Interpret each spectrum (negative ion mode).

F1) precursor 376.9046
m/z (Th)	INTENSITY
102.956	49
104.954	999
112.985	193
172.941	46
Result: Likely inorganic or metal-containing ion. Observed at 17.3 min. Collision energy 30.

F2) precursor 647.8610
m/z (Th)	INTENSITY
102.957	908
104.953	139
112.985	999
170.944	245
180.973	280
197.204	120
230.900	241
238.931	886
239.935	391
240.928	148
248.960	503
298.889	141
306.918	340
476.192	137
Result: Likely inorganic or metal-containing ion. Observed at 17.5 min. Collision energy 30.

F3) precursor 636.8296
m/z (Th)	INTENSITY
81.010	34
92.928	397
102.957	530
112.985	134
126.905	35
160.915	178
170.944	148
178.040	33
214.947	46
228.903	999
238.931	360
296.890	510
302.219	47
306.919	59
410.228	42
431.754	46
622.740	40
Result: Likely inorganic or metal-containing ion. Observed at 17.4 min. Collision energy 30.

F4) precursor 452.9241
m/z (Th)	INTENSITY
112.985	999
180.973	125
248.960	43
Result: Likely inorganic or metal-containing ion. Observed at 17.4 min. Collision energy 30.

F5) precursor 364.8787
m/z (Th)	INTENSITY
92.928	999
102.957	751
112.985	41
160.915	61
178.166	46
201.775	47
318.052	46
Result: Likely inorganic or metal-containing ion. Observed at 17.3 min. Collision energy 30.

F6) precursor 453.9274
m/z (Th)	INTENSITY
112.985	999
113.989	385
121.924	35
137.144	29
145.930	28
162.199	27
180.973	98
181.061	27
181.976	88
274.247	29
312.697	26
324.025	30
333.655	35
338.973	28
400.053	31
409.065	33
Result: Likely inorganic or metal-containing ion. Observed at 17.3 min. Collision energy 30.

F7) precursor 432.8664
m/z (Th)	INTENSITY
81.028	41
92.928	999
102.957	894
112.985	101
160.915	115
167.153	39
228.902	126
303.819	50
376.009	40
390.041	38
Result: Likely inorganic or metal-containing ion. Observed at 17.4 min. Collision energy 30.

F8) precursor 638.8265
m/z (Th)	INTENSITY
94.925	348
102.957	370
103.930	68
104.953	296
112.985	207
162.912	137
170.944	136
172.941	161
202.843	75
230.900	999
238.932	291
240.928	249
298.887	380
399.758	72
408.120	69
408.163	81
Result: Likely inorganic or metal-containing ion. Observed at 17.5 min. Collision energy 30.

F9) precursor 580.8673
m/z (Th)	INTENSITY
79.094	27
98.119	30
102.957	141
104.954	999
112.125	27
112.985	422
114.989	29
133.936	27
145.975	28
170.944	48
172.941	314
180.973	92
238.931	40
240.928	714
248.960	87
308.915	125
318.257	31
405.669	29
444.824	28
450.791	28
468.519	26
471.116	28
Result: Likely inorganic or metal-containing ion. Observed at 17.3 min. Collision energy 30.

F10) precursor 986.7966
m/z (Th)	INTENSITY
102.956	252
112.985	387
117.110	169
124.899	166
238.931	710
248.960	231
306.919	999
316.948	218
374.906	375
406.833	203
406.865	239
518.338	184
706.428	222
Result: Probably not a sample metabolite as such: salt cluster ion, C14H14O28ClNa14-. Observed at 17.4 min. Collision energy 30.

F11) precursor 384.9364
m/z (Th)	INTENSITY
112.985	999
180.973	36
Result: Probably not a sample metabolite as such: salt cluster ion, C6O6F9Na2-. Observed at 17.4 min. Collision energy 30.

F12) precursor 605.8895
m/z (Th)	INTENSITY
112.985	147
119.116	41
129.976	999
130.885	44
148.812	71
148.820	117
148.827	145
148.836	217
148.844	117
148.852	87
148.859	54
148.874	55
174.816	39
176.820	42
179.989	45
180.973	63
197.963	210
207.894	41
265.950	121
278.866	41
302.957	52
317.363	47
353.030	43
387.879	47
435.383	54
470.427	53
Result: Likely inorganic or metal-containing ion. Observed at 17.3 min. Collision energy 30.

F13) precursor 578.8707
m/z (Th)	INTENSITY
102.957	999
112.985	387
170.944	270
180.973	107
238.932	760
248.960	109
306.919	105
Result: Likely inorganic or metal-containing ion. Observed at 17.3 min. Collision energy 30.

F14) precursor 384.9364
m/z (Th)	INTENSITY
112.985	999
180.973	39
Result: Probably not a sample metabolite as such: salt cluster ion, C6O6F9Na2-. Observed at 17.3 min. Collision energy 30.

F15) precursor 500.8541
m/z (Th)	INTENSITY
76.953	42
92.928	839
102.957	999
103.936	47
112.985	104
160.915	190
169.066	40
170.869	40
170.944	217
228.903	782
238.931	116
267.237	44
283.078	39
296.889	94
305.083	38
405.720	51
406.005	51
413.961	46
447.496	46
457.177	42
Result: Likely inorganic or metal-containing ion. Observed at 17.3 min. Collision energy 30.

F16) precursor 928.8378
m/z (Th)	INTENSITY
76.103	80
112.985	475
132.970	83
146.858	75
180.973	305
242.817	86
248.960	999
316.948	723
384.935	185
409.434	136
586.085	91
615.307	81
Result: Probably not a sample metabolite as such: salt cluster ion, C14H10O24F6Na11-. Observed at 17.4 min. Collision energy 30.

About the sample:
Sample origin: Helicoverpa armigera
Mass spectrometer: Thermo Fusion Tribrid Orbitrap
Method: negative mode
Time: early response (0.5-6 h)
Material: whole larvae
Treatment: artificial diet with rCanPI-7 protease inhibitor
Medium: artificial diet
This injection: sample source: Early
Title: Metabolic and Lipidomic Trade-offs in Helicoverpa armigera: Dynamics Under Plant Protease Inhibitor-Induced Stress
